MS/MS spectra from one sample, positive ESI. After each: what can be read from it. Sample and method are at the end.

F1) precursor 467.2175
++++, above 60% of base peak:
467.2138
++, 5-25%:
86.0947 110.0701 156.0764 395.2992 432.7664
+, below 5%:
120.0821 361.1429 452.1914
Likely formula C24H32N2O6 ([M+Na]+, ion C24H32N2NaO6+). Another ion of the same compound would help confirm this. (p = 0.79). Elutes at 270 s.
Fragment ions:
- 452.1914 C23H29N2NaO6+•
- 467.2138 precursor

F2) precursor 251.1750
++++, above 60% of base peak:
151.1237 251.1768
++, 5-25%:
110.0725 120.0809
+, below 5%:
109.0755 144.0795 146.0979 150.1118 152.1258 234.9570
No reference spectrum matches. Tentative formulas, best first: C14H23N2O2+, score 0.45. Small ions: 151.1237 C9H15N2+, 120.0809 C8H10N+, 109.0755 C6H9N2+. Elutes at 217 s.

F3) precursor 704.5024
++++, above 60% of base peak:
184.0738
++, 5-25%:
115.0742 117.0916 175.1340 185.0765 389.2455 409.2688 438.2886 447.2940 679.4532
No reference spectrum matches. Formula: undetermined. Small ions: 117.0916 C6H13O2+. Elutes at 575 s.

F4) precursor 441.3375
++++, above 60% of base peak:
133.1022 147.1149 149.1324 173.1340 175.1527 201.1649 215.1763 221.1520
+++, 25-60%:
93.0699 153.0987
Best ion formula, uncertain: C29H45O3+. Elutes at 375 s.

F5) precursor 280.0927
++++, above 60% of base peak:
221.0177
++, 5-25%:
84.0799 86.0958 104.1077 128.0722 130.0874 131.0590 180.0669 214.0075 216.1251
[M+Na]+ of C8H20NO6P; best candidate, uncertain: Glycero-3-phosphocholine, C[N+](C)(C)CCOP(=O)([O-])OCC(O)CO. Likely class: Glycerophospholipids. (p = 0.58). Elutes at 17 s.
Possible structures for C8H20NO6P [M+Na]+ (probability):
- Glycero-3-phosphocholine, C[N+](C)(C)CCOP(=O)([O-])OCC(O)CO, p=0.58
- beta-glycerylphosphocholine, C[N+](C)(C)CCOP(=O)([O-])OC(CO)CO, p=0.13
- something else, p=0.29
Fragment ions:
- 84.0799 C5H10N+ (loss of C3H10NaO6P)
- 86.0958 C5H12N+ (loss of C3H8NaO6P)
- 104.1077 C5H14NO+ (loss of C3H6NaO5P)
- 130.0874 C6H12NO2+ (loss of C2H8NaO4P)
- 221.0177 C5H11NaO6P+ (loss of C3H9N)

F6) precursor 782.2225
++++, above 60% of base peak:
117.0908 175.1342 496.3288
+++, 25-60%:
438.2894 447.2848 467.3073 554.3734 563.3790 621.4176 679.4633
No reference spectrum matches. Formula: undetermined. Elutes at 612 s.

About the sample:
Species: Rattus norvegicus
Instrument: impact
Study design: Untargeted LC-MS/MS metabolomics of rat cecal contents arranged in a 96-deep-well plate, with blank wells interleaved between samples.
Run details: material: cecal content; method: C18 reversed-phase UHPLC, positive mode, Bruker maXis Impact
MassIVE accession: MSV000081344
